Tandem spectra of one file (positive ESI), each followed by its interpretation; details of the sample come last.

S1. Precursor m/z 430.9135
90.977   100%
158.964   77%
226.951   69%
Probably not a sample metabolite as such: salt cluster ion, C6H6O12Na7+. (p = 0.84). It comes off at 12.2 min.

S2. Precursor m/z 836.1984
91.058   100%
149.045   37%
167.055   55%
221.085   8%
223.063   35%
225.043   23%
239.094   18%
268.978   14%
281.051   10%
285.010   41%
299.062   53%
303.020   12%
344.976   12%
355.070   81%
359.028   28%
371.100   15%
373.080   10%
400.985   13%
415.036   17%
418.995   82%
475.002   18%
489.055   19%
Reads as siloxane background ion. (p = 0.95). It comes off at 12.6 min.

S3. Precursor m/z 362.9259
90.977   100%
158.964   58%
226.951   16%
Probably not a sample metabolite as such: salt cluster ion, C5H5O10Na6+. (p = 0.94). It comes off at 12.1 min.

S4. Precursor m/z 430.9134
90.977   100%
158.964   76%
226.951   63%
Probably not a sample metabolite as such: salt cluster ion, C6H6O12Na7+. (p = 0.84). It comes off at 12.6 min.

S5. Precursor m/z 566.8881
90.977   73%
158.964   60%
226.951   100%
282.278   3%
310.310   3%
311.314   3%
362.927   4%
Reads as inorganic or metal-containing ion. (p = 0.80). It comes off at 12.2 min.

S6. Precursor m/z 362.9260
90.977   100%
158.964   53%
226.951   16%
Probably not a sample metabolite as such: salt cluster ion, C5H5O10Na6+. (p = 0.94). It comes off at 12.6 min.

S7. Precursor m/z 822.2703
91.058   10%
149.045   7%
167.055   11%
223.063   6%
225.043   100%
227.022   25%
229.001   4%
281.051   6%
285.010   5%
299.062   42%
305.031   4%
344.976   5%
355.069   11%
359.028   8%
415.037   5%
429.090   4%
Reads as siloxane background ion. (p = 0.95). It comes off at 12.2 min.

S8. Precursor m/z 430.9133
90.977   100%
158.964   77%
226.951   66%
Probably not a sample metabolite as such: salt cluster ion, C6H6O12Na7+. (p = 0.84). It comes off at 12.5 min.

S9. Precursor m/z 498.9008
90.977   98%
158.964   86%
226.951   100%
Probably not a sample metabolite as such: salt cluster ion, C7H3O10F6Na6+. (p = 0.96). It comes off at 12.4 min.

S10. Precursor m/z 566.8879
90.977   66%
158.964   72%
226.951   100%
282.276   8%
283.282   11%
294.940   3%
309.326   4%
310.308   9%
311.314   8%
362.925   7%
Reads as inorganic or metal-containing ion. (p = 0.80). It comes off at 12.4 min.

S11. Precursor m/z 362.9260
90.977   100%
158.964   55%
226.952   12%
Probably not a sample metabolite as such: salt cluster ion, C5H5O10Na6+. (p = 0.94). It comes off at 12.2 min.

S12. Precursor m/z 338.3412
81.070   40% C6H9+
83.086   59% C6H11+
93.070   14% C7H9+
95.086   43% C7H11+
97.065   17% C6H9O+
97.102   65% C7H13+
100.076   16% C5H10NO+
107.086   16% C8H11+
109.101   33% C8H13+
111.081   16% C7H11O+
111.117   30% C8H15+
114.092   22% C6H12NO+
121.101   27% C9H13+
123.117   15% C9H15+
125.096   12% C8H13O+
128.107   16% C7H14NO+
135.117   35% C10H15+
149.132   23% C11H17+ (loss of C11H27NO)
163.148   12% C12H19+ (loss of C10H25NO)
303.304   40%
321.315   47% C22H41O+ (loss of NH3)
338.341   100% C22H44NO+ precursor
Ion C22H44NO+, likely [M+H]+ of C22H43NO; structure open. Likely class: Fatty Acyls. (p = 0.98). It comes off at 12.5 min.

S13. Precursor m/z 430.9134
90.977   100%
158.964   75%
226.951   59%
Probably not a sample metabolite as such: salt cluster ion, C6H6O12Na7+. (p = 0.84). It comes off at 12.1 min.

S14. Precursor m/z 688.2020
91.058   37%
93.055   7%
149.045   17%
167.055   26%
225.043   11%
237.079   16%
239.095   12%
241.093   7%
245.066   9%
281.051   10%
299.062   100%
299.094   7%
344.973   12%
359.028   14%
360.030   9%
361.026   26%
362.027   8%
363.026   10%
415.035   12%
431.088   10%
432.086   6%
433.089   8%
By mass alone: 149.045 C5H9O5+, 93.055 C3H9O3+. It comes off at 12.1 min.

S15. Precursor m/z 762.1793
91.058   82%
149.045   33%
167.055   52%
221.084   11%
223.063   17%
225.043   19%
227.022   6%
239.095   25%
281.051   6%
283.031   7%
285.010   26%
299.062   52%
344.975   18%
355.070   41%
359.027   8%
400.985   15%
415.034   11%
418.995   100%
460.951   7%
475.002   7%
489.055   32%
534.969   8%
Reads as siloxane background ion. (p = 0.95). It comes off at 12.1 min.

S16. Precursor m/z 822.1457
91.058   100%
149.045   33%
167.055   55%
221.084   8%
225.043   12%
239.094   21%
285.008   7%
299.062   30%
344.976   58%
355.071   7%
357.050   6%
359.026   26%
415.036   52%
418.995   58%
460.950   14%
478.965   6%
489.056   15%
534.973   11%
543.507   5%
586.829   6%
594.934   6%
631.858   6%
Reads as siloxane background ion. A better scan would help confirm this. (p = 0.93). It comes off at 12.1 min.

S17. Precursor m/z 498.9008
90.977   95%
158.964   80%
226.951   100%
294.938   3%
Probably not a sample metabolite as such: salt cluster ion, C7H3O10F6Na6+. (p = 0.96). It comes off at 12.2 min.

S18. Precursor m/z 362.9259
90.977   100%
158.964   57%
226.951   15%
Probably not a sample metabolite as such: salt cluster ion, C5H5O10Na6+. (p = 0.94). It comes off at 12.6 min.

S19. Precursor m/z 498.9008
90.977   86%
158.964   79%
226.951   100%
Probably not a sample metabolite as such: salt cluster ion, C7H3O10F6Na6+. (p = 0.96). It comes off at 12.6 min.

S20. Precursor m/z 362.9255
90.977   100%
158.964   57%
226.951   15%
Probably not a sample metabolite as such: salt cluster ion, C5H5O10Na6+. (p = 0.94). It comes off at 12.0 min.

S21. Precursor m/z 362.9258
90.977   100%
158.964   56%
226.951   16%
Probably not a sample metabolite as such: salt cluster ion, C5H5O10Na6+. (p = 0.94). It comes off at 12.4 min.

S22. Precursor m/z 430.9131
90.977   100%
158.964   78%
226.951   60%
Probably not a sample metabolite as such: salt cluster ion, C6H6O12Na7+. (p = 0.84). It comes off at 12.3 min.

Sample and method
Source given for the study: environmental samples
Acquired on: Q Exactive
Preparation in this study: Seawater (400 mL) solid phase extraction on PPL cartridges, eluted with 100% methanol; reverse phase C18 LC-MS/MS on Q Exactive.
Setting: reef
Extract: solid phase extraction (PPL), methanol elution
Material: seawater dissolved organic matter
Method: C18 reverse phase, Q Exactive
Depth (m): 10
Study: DOM samples from Aruba 2019
